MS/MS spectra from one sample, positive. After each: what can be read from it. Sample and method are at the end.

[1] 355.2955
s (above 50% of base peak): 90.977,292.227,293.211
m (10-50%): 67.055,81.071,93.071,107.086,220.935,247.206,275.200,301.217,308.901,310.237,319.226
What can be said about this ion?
Best ion formula, uncertain: C20H39N2O3+. Another ion of the same compound would help confirm this. Much of the strong signal is not assigned to this ion. RT = 291 s

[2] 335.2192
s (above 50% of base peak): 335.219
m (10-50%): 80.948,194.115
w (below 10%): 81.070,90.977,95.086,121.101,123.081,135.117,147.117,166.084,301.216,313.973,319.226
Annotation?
The ion is C18H32NaO4+. A better scan would help confirm this. RT = 292 s

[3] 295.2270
s (above 50% of base peak): 67.055 [C5H7+],81.070 [C6H9+],90.977,93.070 [C7H9+]
m (10-50%): 57.071 [C4H9+],69.071 [C5H9+],80.948,83.086 [C6H11+],95.086 [C7H11+],97.102 [C7H13+ loss of C11H18O3],107.086 [C8H11+ loss of C10H20O3],121.101 [C9H13+ loss of C9H18O3],158.964,277.216 [C18H29O2+ loss of H2O]
What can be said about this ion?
Ion C18H31O3+, likely [M+H]+ of C18H30O3; structure open. RT = 290 s

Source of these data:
Organism or sample type: Homo sapiens
Instrument: Q Exactive
Study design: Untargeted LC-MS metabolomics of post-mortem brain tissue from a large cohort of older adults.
This injection: material: brain tissue
Dataset: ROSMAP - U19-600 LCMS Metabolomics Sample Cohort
Keywords: brain
